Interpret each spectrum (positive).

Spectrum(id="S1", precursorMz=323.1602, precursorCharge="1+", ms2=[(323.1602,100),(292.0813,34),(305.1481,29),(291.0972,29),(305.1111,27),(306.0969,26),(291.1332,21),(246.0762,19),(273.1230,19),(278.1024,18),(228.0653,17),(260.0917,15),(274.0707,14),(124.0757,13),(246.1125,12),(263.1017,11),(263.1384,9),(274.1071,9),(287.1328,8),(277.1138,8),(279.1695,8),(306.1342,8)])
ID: Composition C16H23N2O5+; not identified further. Eluted at 3.6 min.
Fragment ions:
124.0757: C7H10NO+ (C9H13NO4 lost)
228.0653: C13H10NO3+ (C3H13NO2 lost)
246.0762: C13H12NO4+ (C3H11NO lost)
246.1125: C14H16NO3+ (C2H7NO2 lost)
260.0917: C14H14NO4+ (C2H9NO lost)
263.1017: C13H15N2O4+ (C3H8O lost)
263.1384: C14H19N2O3+ (C2H4O2 lost)
273.1230: C15H17N2O3+ (CH6O2 lost)
274.1071: C15H16NO4+ (CH7NO lost)
278.1024: C14H16NO5+ (C2H7N lost)
279.1695: C15H23N2O3+ (CO2 lost)
291.1332: C15H19N2O4+ (CH4O lost)
306.1342: C16H20NO5+ (NH3 lost)
323.1602: precursor

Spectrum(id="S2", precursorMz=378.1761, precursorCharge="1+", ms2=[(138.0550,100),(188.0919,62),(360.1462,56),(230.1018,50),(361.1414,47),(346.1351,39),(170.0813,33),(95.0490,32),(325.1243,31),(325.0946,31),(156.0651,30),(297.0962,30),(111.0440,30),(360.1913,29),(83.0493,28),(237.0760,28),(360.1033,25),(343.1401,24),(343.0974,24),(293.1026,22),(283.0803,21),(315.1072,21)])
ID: Tentative composition C16H28NO9+. Eluted at 3.7 min.
Fragment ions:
83.0493: C5H7O+
95.0490: C6H7O+
111.0440: C6H7O2+
156.0651: C7H10NO3+
170.0813: C8H12NO3+
188.0919: C8H14NO4+ (C8H14O5 lost)
230.1018: C10H16NO5+ (C6H12O4 lost)
283.0803: C13H15O7+ (C3H13NO2 lost)
293.1026: C15H17O6+ (CH11NO3 lost)
297.0962: C14H17O7+ (C2H11NO2 lost)
315.1072: C14H19O8+ (C2H9NO lost)
343.1401: C16H23O8+ (H2O + NH3 lost)

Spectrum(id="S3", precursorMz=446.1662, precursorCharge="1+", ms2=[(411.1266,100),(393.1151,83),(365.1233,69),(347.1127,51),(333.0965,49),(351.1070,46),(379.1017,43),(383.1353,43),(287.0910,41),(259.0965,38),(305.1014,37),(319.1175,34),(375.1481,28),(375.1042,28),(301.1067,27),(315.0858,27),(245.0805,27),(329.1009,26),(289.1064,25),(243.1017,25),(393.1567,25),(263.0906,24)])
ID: Tentative composition C19H28NO11+. Eluted at 3.7 min.
Fragment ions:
243.1017: C15H15O3+
245.0805: C14H13O4+
263.0906: C14H15O5+ (C5H13NO6 lost)
287.0910: C16H15O5+ (C3H13NO6 lost)
289.1064: C16H17O5+ (C3H11NO6 lost)
301.1067: C17H17O5+ (C2H11NO6 lost)
305.1014: C16H17O6+ (C3H11NO5 lost)
315.0858: C17H15O6+ (C2H13NO5 lost)
319.1175: C17H19O6+ (C2H9NO5 lost)
329.1009: C18H17O6+ (CH11NO5 lost)
333.0965: C17H17O7+ (C2H11NO4 lost)
347.1127: C18H19O7+ (CH9NO4 lost)
351.1070: C17H19O8+ (C2H9NO3 lost)
365.1233: C18H21O8+ (CH7NO3 lost)
379.1017: C18H19O9+ (CH9NO2 lost)
383.1353: C18H23O9+ (CH5NO2 lost)

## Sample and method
Source given for the study: environmental samples
MS platform: Q Exactive
Material: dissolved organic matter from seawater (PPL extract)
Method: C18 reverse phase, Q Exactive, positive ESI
Extract: solid phase extraction (PPL), methanol
Title: Lab ETNP 2017 and 2018
Keywords: DOM, marine metabolomes
Accession: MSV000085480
